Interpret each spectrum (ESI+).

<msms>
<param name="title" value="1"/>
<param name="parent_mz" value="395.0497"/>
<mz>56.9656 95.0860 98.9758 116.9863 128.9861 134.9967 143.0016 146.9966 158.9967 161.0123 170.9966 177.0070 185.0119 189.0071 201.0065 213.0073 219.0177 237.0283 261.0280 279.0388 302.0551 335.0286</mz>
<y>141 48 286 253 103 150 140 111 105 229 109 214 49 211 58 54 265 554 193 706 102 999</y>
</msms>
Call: Precursor loses C2H4O2 to 335.0286, C6H8O6 to 219.0177. CE 27.5.

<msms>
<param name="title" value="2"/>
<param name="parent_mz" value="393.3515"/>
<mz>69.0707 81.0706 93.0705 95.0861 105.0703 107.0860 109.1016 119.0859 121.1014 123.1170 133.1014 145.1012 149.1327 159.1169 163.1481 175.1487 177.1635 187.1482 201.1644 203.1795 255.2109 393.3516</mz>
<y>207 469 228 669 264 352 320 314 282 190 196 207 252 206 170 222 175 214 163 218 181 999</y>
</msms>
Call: Tentative composition C29H45+. CE 27.5.
Assigned peaks: m/z 393.3516 C29H45+ (precursor); m/z 255.2109 C19H27+; m/z 203.1795 C15H23+; m/z 201.1644 C15H21+; m/z 187.1482 C14H19+; m/z 177.1635 C13H21+; m/z 175.1487 C13H19+; m/z 163.1481 C12H19+; m/z 159.1169 C12H15+; m/z 149.1327 C11H17+; m/z 145.1012 C11H13+; m/z 133.1014 C10H13+; m/z 123.1170 C9H15+; m/z 121.1014 C9H13+; m/z 119.0859 C9H11+; m/z 109.1016 C8H13+; m/z 107.0860 C8H11+; m/z 105.0703 C8H9+; m/z 95.0861 C7H11+; m/z 93.0705 C7H9+; m/z 81.0706 C6H9+; m/z 69.0707 C5H9+

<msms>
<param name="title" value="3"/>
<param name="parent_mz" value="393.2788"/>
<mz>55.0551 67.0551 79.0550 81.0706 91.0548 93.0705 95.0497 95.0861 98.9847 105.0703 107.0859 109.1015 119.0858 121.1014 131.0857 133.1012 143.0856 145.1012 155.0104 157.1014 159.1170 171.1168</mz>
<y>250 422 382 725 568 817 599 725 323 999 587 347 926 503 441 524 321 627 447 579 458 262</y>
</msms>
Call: C27H37O2+; most likely C27H36O2 as [M+H]+. No structure assigned. CE 27.5.
Chance of each structure for C27H36O2 [M+H]+: 3-hydroxy-10'-apo-alpha-carotenal, CC(C=CC=O)=CC=CC=C(C)C=CC=C(C)C=CC1C(C)=CC(O)CC1(C)C: 0.37; other: 0.63
Assigned peaks: m/z 171.1168 C13H15+; m/z 159.1170 C12H15+; m/z 157.1014 C12H13+; m/z 145.1012 C11H13+; m/z 143.0856 C11H11+; m/z 133.1012 C10H13+; m/z 131.0857 C10H11+; m/z 121.1014 C9H13+; m/z 119.0858 C9H11+; m/z 109.1015 C8H13+; m/z 107.0859 C8H11+; m/z 105.0703 C8H9+; m/z 95.0861 C7H11+; m/z 95.0497 C6H7O+; m/z 93.0705 C7H9+; m/z 91.0548 C7H7+; m/z 81.0706 C6H9+; m/z 79.0550 C6H7+; m/z 67.0551 C5H7+; m/z 55.0551 C4H7+

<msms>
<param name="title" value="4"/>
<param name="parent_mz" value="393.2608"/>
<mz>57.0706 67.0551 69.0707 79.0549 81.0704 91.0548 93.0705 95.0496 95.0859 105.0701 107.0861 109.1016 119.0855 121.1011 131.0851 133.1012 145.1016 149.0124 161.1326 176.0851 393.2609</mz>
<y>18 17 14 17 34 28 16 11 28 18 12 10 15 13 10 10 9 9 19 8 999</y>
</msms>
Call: C21H38NaO5+; most likely C21H38O5 as [M+Na]+. No structure assigned. CE 27.5.
Assigned peaks: m/z 393.2609 C21H38NaO5+ (precursor); m/z 161.1326 C12H17+; m/z 145.1016 C11H13+; m/z 133.1012 C10H13+; m/z 131.0851 C10H11+; m/z 121.1011 C9H13+; m/z 119.0855 C9H11+; m/z 109.1016 C8H13+; m/z 107.0861 C8H11+; m/z 105.0701 C8H9+; m/z 95.0859 C7H11+; m/z 95.0496 C6H7O+; m/z 93.0705 C7H9+; m/z 91.0548 C7H7+; m/z 81.0704 C6H9+; m/z 79.0549 C6H7+; m/z 69.0707 C5H9+; m/z 67.0551 C5H7+; m/z 57.0706 C4H9+

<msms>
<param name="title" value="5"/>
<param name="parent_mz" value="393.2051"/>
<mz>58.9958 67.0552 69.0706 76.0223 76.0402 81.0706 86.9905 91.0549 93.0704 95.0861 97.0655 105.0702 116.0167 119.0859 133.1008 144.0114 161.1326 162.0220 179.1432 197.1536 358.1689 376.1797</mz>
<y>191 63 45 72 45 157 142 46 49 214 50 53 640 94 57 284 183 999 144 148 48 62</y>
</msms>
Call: Tentative formulas, best first: C17H33N2O6S+, score 0.86. The first would be C17H32N2O6S as [M+H]+. If C17H33N2O6S+: fragments: 376.1797 C17H30NO6S+, 358.1689 C17H28NO5S+, 197.1536 C12H21O2+, 179.1432 C12H19O+, 162.0220 C5H8NO3S+, 161.1326 C12H17+, 144.0114 C5H6NO2S+, 133.1008 C10H13+, 119.0859 C9H11+, 116.0167 C4H6NOS+, 105.0702 C8H9+, 97.0655 C6H9O+, 95.0861 C7H11+, 93.0704 C7H9+, 91.0549 C7H7+, 86.9905 C3H3OS+, 81.0706 C6H9+, 76.0402 C2H6NO2+, 76.0223 C2H6NS+, 69.0706 C5H9+, 67.0552 C5H7+, 58.9958 C2H3S+. CE 27.5.

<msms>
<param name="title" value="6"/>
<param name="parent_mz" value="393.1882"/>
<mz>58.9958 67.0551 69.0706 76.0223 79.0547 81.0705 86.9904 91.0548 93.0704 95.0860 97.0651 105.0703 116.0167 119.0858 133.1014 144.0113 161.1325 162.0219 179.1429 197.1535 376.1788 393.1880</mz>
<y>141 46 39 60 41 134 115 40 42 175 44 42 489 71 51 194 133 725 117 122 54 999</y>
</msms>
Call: By mass alone: 161.1325 C12H17+, 133.1014 C10H13+, 119.0858 C9H11+, 105.0703 C8H9+, 97.0651 C6H9O+, 95.0860 C7H11+, 93.0704 C7H9+, 91.0548 C7H7+, 81.0705 C6H9+, 79.0547 C6H7+. CE 27.5.

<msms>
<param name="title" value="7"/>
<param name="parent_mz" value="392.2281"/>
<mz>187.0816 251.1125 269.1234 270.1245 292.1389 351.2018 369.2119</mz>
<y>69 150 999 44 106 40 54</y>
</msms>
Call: Tentative formulas, best first: C18H34NO8+, score 0.68. The first would be C18H30O8 as [M+NH4]+. If C18H34NO8+: fragments: 351.2018 C16H31O8+, 292.1389 C12H22NO7+, 269.1234 C10H21O8+, 251.1125 C10H19O7+. CE 27.5.

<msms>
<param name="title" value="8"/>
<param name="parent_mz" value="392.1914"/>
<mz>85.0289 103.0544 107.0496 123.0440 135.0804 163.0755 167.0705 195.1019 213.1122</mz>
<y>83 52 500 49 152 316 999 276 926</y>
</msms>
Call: Tentatively Dihydrosyringin, COc1cc(CCCO)cc(OC)c1OC1OC(CO)C(O)C(O)C1O or a related isomer (C17H26O9, [M+NH4]+). Class: Organooxygen compounds. CE 27.5.
Chance of each structure for C17H26O9 [M+NH4]+: Dihydrosyringin, COc1cc(CCCO)cc(OC)c1OC1OC(CO)C(O)C(O)C1O: 0.59; other: 0.41
Assigned peaks: m/z 213.1122 C11H17O4+; m/z 195.1019 C11H15O3+; m/z 167.0705 C9H11O3+; m/z 163.0755 C10H11O2+; m/z 135.0804 C9H11O+; m/z 123.0440 C7H7O2+; m/z 107.0496 C7H7O+; m/z 103.0544 C8H7+; m/z 85.0289 C4H5O2+

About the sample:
Species named by the depositors: Taraxacum mongolicum
MS platform: Q Exactive
Study: Reference metabolome of Taraxacum mongolicum, several tissues, redundant spectra removed
